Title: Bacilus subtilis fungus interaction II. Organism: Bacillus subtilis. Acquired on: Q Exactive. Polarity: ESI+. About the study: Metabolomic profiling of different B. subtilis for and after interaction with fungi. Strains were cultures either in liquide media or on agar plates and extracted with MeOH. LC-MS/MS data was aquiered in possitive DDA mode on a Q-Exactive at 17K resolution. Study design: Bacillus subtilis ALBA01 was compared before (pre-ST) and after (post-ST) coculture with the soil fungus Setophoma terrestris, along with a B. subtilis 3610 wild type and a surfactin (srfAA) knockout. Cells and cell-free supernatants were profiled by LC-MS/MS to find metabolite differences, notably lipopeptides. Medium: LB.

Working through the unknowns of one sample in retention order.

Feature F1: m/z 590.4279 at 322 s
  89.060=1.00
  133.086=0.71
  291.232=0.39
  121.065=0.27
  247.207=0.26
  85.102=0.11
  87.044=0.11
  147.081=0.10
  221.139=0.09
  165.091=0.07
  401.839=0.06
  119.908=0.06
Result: [M+NH4]+ of C31H56O9; a weak lead is CCCCCCCCCc1ccc(OCCOCCOCCOCCOCCOCCOCCOCCO)cc1 or something close to it. (p = 0.52).
Structure candidates for C31H56O9 [M+NH4]+, most likely first: CCCCCCCCCc1ccc(OCCOCCOCCOCCOCCOCCOCCOCCO)cc1, p=30%; CCCCCCC(C)(C)c1ccc(OCCOCCOCCOCCOCCOCCOCCOCCO)cc1, p=20%; something else, p=50%

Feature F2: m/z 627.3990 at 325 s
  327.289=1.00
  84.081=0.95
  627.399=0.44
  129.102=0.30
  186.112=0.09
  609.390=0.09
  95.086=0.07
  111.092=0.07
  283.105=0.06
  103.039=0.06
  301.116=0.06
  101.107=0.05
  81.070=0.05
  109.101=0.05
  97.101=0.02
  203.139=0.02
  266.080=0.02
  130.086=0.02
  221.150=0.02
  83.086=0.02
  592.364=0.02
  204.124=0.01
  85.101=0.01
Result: Small ions: 111.092 C6H11N2+, 103.039 C4H7O3+, 84.081 C5H10N+. Commonly read as 84.081 (lysine or pipecolate immonium), though other structures fit. Tentative formulas, best first: C29H60N2O10P+ 0.13; C36H55N2O7+ 0.09.

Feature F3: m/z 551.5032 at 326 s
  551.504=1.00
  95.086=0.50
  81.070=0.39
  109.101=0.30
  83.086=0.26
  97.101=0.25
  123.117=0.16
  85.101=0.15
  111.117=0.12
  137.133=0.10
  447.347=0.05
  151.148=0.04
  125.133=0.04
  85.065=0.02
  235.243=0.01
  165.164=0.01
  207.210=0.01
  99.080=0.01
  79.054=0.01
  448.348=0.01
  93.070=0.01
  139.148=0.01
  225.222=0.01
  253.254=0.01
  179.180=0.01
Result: Assigned ions: 95.086 C7H11+, 81.070 C6H9+. Tentative composition C35H67O4+. Class: Glycerolipids. (p = 0.70)

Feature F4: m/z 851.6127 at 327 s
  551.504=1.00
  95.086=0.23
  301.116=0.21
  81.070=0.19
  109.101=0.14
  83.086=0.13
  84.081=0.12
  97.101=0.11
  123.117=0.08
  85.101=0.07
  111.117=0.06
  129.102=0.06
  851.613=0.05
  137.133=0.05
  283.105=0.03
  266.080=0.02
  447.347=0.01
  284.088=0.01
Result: [M+H]+ of C44H87N2O11P; a weak lead is CCCCCCCCCCCCCCCCC(=O)OCC(COP(=O)(O)OCC(O)COC(=O)C(N)CCCCN)OC(=O)CCCCCCCCCCCCCC or something close to it. (p = 0.52).
Structure candidates for C44H87N2O11P [M+H]+, most likely first: CCC(C)CCCCCCCCCCCCC(=O)OCC(COP(=O)(O)OCC(O)COC(=O)C(N)CCCCN)OC(=O)CCCCCCCCCCC(C)CC, p=29%; CCCCCCCCCCCCCCCC(=O)OCC(COP(=O)(O)OCC(O)COC(=O)C(N)CCCCN)OC(=O)CCCCCCCCCCCCCCC, p=17%; CCCCCCCCCCCCCCCCC(=O)OCC(COP(=O)(O)OCC(O)COC(=O)C(N)CCCCN)OC(=O)CCCCCCCCCCCCCC, p=13%; something else, p=41%

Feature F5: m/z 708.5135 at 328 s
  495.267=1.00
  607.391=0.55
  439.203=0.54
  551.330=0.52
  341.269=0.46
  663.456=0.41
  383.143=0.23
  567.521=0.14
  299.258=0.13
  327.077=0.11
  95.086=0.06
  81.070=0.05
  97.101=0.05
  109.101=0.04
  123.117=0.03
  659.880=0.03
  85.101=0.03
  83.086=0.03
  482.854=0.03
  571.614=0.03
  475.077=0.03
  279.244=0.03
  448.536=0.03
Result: Losses from the precursor: C2H7N to 663.456. Small ions: 95.086 C7H11+, 81.070 C6H9+.

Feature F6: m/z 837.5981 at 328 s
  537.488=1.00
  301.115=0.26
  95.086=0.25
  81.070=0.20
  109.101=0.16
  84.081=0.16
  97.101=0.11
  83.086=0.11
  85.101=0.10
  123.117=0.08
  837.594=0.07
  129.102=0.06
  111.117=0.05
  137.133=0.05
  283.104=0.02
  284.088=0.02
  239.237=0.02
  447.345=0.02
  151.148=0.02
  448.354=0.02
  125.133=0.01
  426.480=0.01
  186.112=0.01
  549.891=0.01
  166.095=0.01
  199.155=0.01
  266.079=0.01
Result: Peaks explained: 95.086 C7H11+, 81.070 C6H9+. Ion C43H86N2O11P+, likely [M+H]+ of C43H85N2O11P; structure open. (p = 0.82).
Structure candidates for C43H85N2O11P [M+H]+, most likely first: CCCCCCCCCCCCCCCC(=O)OC(COC(=O)CCCCCCCCCCCCCC)COP(=O)(O)OCC(O)COC(=O)C(N)CCCCN, p=17%; CCCCCCCCCCCCCCCC(=O)OCC(COP(=O)(O)OCC(O)COC(=O)C(N)CCCCN)OC(=O)CCCCCCCCCCCCCC (in silico), p=6%; something else, p=77%

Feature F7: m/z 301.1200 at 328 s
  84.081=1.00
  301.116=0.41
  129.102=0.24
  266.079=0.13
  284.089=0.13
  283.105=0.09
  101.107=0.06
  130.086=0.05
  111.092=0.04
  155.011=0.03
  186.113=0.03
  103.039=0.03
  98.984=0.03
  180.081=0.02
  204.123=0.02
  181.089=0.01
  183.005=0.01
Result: Small ions: 101.107 C5H13N2+, 84.081 C5H10N+. Commonly read as 84.081 (lysine or pipecolate immonium), though other structures fit.

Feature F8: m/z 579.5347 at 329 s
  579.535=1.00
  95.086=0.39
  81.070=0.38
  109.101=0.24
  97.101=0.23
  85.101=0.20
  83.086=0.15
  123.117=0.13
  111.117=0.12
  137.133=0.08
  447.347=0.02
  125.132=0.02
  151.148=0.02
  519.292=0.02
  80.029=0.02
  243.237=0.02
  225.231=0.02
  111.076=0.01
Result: Fragment formulas: 109.101 C8H13+, 97.101 C7H13+, 95.086 C7H11+, 81.070 C6H9+. Ion C37H71O4+, likely [M+H-H2O]+ of C37H72O5; structure open. Class: Glycerolipids. (p = 0.85)

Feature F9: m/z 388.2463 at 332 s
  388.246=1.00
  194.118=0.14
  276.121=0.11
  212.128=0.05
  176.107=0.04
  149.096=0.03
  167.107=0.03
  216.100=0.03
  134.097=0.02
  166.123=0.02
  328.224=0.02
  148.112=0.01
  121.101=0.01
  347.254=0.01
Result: Losses from the precursor: C2H4O2 to 328.224. Small ions: 148.112 C10H14N+, 134.097 C9H12N+. Tentative formulas, best first: C23H34NO4+ 0.14.

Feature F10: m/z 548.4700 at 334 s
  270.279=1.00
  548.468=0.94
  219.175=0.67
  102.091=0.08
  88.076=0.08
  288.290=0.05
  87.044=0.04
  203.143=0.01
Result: Tentative formulas, best first: C34H62NO4+ 0.62; C31H66NO4S+ 0.10. If C34H62NO4+: assigned ions: 288.290 C17H38NO2+, 270.279 C17H36NO+, 219.175 C15H23O+.

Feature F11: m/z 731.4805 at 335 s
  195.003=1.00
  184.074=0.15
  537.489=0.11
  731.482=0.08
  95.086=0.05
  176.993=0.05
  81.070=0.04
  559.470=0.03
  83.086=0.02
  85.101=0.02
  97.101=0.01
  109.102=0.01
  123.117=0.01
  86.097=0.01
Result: Tentative composition C37H73NaO10P+.

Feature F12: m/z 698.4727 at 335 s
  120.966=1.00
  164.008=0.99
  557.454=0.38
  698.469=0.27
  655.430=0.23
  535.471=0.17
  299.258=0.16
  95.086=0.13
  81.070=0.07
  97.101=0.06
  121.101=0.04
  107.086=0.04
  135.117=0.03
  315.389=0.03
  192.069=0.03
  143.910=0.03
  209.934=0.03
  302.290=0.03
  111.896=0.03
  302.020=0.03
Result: Losses from the precursor: C2H8NO4P to 557.454. Ion formula C36H70NNaO8P+; adduct and structure open. (p = 0.99)

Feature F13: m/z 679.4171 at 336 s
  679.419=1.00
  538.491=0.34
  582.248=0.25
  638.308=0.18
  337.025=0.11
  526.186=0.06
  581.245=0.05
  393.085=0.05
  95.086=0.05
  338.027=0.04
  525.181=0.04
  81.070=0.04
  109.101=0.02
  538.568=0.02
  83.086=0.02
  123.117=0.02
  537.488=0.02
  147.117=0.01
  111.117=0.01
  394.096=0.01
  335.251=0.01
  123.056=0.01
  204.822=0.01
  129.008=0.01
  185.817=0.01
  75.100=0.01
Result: Small ions: 109.101 C8H13+, 95.086 C7H11+, 81.070 C6H9+.

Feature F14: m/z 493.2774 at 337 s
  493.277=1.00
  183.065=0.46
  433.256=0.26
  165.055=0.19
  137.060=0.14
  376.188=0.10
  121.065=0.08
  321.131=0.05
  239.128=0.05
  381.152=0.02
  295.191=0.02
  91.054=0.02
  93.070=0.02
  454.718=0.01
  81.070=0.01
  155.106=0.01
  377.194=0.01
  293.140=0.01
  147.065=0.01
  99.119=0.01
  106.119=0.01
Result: Losses from the precursor: C2H4O2 to 433.256. Fragment formulas: 183.065 C9H11O4+, 165.055 C9H9O3+, 137.060 C8H9O2+. Ion C25H42NaO8+, likely [M+Na]+ of C25H42O8; structure open. (p = 0.77)

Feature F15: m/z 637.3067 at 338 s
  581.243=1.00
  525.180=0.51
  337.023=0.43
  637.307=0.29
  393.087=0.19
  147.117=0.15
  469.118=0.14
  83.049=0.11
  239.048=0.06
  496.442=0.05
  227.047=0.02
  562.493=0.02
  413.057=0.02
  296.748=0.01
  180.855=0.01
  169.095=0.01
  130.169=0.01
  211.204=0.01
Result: Losses from the precursor: C4H8 to 581.243. [M+H]+ of C33H50O8P2; best candidate, uncertain: CC(C)(C)c1ccc(OP2(=O)OCC3(CO2)COP(=O)(Oc2ccc(C(C)(C)C)cc2C(C)(C)C)OC3)c(C(C)(C)C)c1. (p = 0.65).
Structure candidates for C33H50O8P2 [M+H]+, most likely first: CC(C)(C)c1ccc(OP2(=O)OCC3(CO2)COP(=O)(Oc2ccc(C(C)(C)C)cc2C(C)(C)C)OC3)c(C(C)(C)C)c1, p=65%; something else, p=35%

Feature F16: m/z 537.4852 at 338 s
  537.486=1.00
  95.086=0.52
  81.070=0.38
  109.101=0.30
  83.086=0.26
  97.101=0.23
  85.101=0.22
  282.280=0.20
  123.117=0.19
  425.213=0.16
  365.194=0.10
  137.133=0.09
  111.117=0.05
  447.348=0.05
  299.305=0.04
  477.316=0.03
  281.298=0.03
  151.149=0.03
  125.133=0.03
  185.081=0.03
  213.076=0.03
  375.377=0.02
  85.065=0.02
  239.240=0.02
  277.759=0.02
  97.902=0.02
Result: Small ions: 97.101 C7H13+, 83.086 C6H11+, 81.070 C6H9+.
